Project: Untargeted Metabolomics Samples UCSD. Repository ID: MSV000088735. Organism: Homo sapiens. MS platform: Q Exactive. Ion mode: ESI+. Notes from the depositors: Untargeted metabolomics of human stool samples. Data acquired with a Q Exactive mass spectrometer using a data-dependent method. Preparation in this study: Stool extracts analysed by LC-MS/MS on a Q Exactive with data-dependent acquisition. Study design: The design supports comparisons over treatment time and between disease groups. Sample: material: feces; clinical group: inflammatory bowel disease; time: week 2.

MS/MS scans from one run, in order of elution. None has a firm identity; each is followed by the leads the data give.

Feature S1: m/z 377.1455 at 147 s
BIG PEAKS [>20%]: 377.145 [C17H21N4O6+ (precursor)],243.088 [C12H11N4O2+],86.096 [C5H12N+],70.065 [C4H8N+],186.124 [C8H16N3O2+],72.081 [C4H10N+] | MID-SIZE PEAKS [5-20%]: 69.034 [C4H5O+],120.081 [C8H10N+],244.091,171.076 [C7H11N2O3+],219.080 [C14H9N3+•],214.119 [C9H16N3O3+],56.050 [C3H6N+],110.071 [C5H8N3+],141.102 [C7H13N2O+],91.890,97.129,91.893,129.102 [C6H13N2O+],193.939,190.211,209.124
Identity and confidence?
Tentatively Riboflavin, Cc1cc2nc3c(=O)[nH]c(=O)nc-3n(CC(O)C(O)C(O)CO)c2cc1C (C17H20N4O6, [M+H]+). Likely class: Pteridines and derivatives. Estimated probability 0.68.
Ranked candidates for C17H20N4O6 [M+H]+: 68% Riboflavin, Cc1cc2nc3c(=O)[nH]c(=O)nc-3n(CC(O)C(O)C(O)CO)c2cc1C; 6% Cc1cccc2c1nc1c(=O)n(C)c(=O)nc-1n2CC(O)C(O)C(O)CO; 6% Cc1cc2nc3[nH]c(=O)n(CC(O)C(O)C(O)CO)c(=O)c3nc2cc1C; 6% Cc1cc2nc(-c3nnco3)c(=O)n(CC(O)C(O)C(O)CO)c2cc1C; 14% other

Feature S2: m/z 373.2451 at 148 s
BIG PEAKS [>20%]: 86.096 [C5H12N+],132.102 [C6H14NO2+],215.139 [C10H19N2O3+],197.129 [C10H17N2O2+] | MID-SIZE PEAKS [5-20%]: 72.081 [C4H10N+],129.102 [C6H13N2O+],70.065 [C4H8N+],129.066 [C5H9N2O2+],196.145 [C10H18N3O+],84.044 [C4H6NO+],84.081 [C5H10N+],90.977,102.055 [C4H8NO2+],171.113 [C8H15N2O2+],143.118 [C7H15N2O+],214.155 [C10H20N3O2+],243.134 [C11H19N2O4+] | SMALL PEAKS [<5%]: 203.140 [C9H19N2O3+],91.892,120.081 [C8H10N+],110.071 [C5H8N3+],136.076 [C8H10NO+]
Annotation?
Tentatively Gln-Leu-Ile, CCC(C)C(NC(=O)C(CC(C)C)NC(=O)C(N)CCC(N)=O)C(=O)O or a related isomer (C17H32N4O5, [M+H]+). Estimated probability 0.51.
Ranked candidates for C17H32N4O5 [M+H]+: 8% Gln-Ile-Leu, CCC(C)C(NC(=O)C(N)CCC(N)=O)C(=O)NC(CC(C)C)C(=O)O; 5% Gln-Leu-Ile, CCC(C)C(NC(=O)C(CC(C)C)NC(=O)C(N)CCC(N)=O)C(=O)O; 5% Gln-Leu-Leu, CC(C)CC(NC(=O)C(CC(C)C)NC(=O)C(N)CCC(N)=O)C(=O)O; 82% other

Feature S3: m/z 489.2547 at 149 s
BIG PEAKS [>20%]: 86.096 [C5H12N+],243.134 [C11H19N2O4+],229.118 [C10H17N2O4+],70.065 [C4H8N+],197.129 [C10H17N2O2+] | MID-SIZE PEAKS [5-20%]: 102.055 [C4H8NO2+],245.077 [C9H13N2O6+],183.113 [C9H15N2O2+],132.102 [C6H14NO2+],217.082 [C8H13N2O5+],201.124 [C9H17N2O3+],358.160,84.044 [C4H6NO+],129.102 [C6H13N2O+],159.092 [C10H11N2+],72.081 [C4H10N+],183.149 [C10H19N2O+],120.081 [C8H10N+],84.081 [C5H10N+],261.144 [C11H21N2O5+],225.123 [C11H17N2O3+],279.134 [C14H19N2O4+]
Which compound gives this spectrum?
C21H37N4O9+; most likely C21H36N4O9 as [M+H]+. No structure assigned. Likely class: Polypeptides. Estimated probability 0.88.

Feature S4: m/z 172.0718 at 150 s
BIG PEAKS [>20%]: 128.046 [C4H6N3O2+ (C2H4O lost)],172.072 [C6H10N3O3+ (precursor)],148.977,130.967 | MID-SIZE PEAKS [5-20%]: 84.960,89.940,89.071 [C3H9N2O+ (C3HNO2 lost)],111.081,86.097,150.014,88.953,109.101,71.049 [C4H7O+],125.096,72.045 [C3H6NO+] | SMALL PEAKS [<5%]: 107.950,93.070,122.020,83.086,107.086,69.070 [C5H9+],100.112
Identity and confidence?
Likely Metronidazole, Cc1ncc([N+](=O)[O-])n1CCO (C6H9N3O3, [M+H]+). Estimated probability 0.74.
Ranked candidates for C6H9N3O3 [M+H]+: 74% Metronidazole, Cc1ncc([N+](=O)[O-])n1CCO; 26% other

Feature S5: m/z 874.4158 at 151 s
BIG PEAKS [>20%]: 70.065 [C4H8N+],86.097 [C5H12N+],401.203,213.087 [C9H13N2O4+],284.124 [C12H18N3O5+],185.092 [C8H13N2O3+] | MID-SIZE PEAKS [5-20%]: 171.076 [C7H11N2O3+],229.081,141.102 [C7H13N2O+],684.502,402.205,159.077 [C6H11N2O3+],286.138,780.321,619.183,859.786,526.669,118.087 [C5H12NO2+],343.359,314.135 [C13H20N3O6+],115.947,281.715
Which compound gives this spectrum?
Best ion formula, uncertain: C36H60N9O16+. Estimated probability 0.81.

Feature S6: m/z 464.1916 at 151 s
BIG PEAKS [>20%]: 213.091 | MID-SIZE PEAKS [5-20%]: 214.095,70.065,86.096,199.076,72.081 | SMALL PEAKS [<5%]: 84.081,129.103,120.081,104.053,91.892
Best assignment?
By mass alone: 86.096 C5H12N+, 72.081 C4H10N+, 70.065 C4H8N+.

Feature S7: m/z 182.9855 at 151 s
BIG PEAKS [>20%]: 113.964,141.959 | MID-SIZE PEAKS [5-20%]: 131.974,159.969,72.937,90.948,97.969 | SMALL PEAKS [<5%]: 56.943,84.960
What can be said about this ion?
Likely inorganic or metal-containing ion. Estimated probability 0.80.

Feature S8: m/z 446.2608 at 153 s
BIG PEAKS [>20%]: 86.096 [C5H12N+] | MID-SIZE PEAKS [5-20%]: 183.081 [C13H11O+],120.081 [C8H10N+],103.039 [C4H7O3+],72.081 [C4H10N+],70.065 [C4H8N+],269.161,89.060 [C4H9O2+],215.139 [C10H19N2O3+],297.155 [C13H21N4O4+],129.102 [C6H13N2O+],243.134 [C11H19N2O4+],173.129 [C8H17N2O2+],133.086 [C6H13O3+],203.139 [C9H19N2O3+],184.072 [C7H10N3O3+] | SMALL PEAKS [<5%]: 177.102 [C10H13N2O+],60.045 [C2H6NO+],202.082 [C7H12N3O4+],287.172 [C12H23N4O4+],132.102 [C6H14NO2+],87.100
Which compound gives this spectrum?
C19H36N5O7+; most likely C19H35N5O7 as [M+H]+. No structure assigned. Estimated probability 0.77.

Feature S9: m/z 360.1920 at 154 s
BIG PEAKS [>20%]: 70.065 [C4H8N+],213.124 [C10H17N2O3+],217.134 [C13H17N2O+],120.081 [C8H10N+],86.096 [C5H12N+],245.128 [C14H17N2O2+] | MID-SIZE PEAKS [5-20%]: 116.071 [C5H10NO2+],201.124 [C9H17N2O3+],214.127,218.137 | SMALL PEAKS [<5%]: 360.192 [C19H26N3O4+ (precursor)],246.132,229.118,71.069,98.060,132.102,121.084,87.100
What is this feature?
Likely Phe-Pro-Pro, NC(Cc1ccccc1)C(=O)N1CCCC1C(=O)N1CCCC1C(=O)O or a close isomer (C19H25N3O4, [M+H]+). Likely class: Polypeptides. Estimated probability 0.74.
Ranked candidates for C19H25N3O4 [M+H]+: 74% Phe-Pro-Pro, NC(Cc1ccccc1)C(=O)N1CCCC1C(=O)N1CCCC1C(=O)O; 26% other

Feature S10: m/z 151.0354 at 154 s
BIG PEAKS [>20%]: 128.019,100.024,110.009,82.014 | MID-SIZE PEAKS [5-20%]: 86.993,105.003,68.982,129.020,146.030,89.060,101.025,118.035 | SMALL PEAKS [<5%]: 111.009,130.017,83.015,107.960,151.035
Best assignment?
Reads as magnesium adduct ion (MgC5H7N2O2+). Estimated probability 0.79.

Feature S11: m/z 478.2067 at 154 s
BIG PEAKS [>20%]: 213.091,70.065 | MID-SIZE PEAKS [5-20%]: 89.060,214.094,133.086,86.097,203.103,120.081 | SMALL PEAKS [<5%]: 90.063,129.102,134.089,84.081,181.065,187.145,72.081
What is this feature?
By mass alone: 133.086 C6H13O3+, 120.081 C8H10N+, 89.060 C4H9O2+, 86.097 C5H12N+, 70.065 C4H8N+. Possible markers: 89.060 (polyethylene glycol unit), 70.065 (proline immonium).

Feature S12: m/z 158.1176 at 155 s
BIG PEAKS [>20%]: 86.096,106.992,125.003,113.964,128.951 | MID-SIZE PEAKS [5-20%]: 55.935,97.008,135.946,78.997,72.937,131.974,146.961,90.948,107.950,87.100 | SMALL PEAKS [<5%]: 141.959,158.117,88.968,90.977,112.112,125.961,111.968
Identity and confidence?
The ion is C8H16NO2+. This scan alone may not settle the call. Much of the strong signal is not assigned to this ion.

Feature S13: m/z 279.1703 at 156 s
BIG PEAKS [>20%]: 86.096 [C5H12N+],120.081 [C8H10N+] | MID-SIZE PEAKS [5-20%]: 166.086 [C9H12NO2+],279.170 [C15H23N2O3+ (precursor)],121.084,87.100
Best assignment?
Tentatively H-Leu-Phe-OH, CC(C)CC(N)C(=O)NC(Cc1ccccc1)C(=O)O or a related isomer (C15H22N2O3, [M+H]+). Likely class: Carboxylic acids and derivatives. Estimated probability 0.53.
Ranked candidates for C15H22N2O3 [M+H]+: 53% H-Leu-Phe-OH, CC(C)CC(N)C(=O)NC(Cc1ccccc1)C(=O)O; 6% H-Ile-Phe, CCC(C)C(N)C(=O)NC(Cc1ccccc1)C(=O)O; 41% other

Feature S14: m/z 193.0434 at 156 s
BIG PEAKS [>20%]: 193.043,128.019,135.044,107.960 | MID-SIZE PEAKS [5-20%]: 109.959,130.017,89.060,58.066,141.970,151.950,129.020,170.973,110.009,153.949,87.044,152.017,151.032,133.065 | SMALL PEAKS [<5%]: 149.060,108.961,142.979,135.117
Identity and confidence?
Precursor loses C2H2O to 151.032.

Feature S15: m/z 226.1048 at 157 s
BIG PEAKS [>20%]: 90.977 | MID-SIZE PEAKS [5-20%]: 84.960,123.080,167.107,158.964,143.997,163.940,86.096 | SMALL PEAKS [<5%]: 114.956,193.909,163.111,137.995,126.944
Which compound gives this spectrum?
The ion is C9H17NNaO4+. Another ion of the same compound would help confirm this. Much of the strong signal is not assigned to this ion.
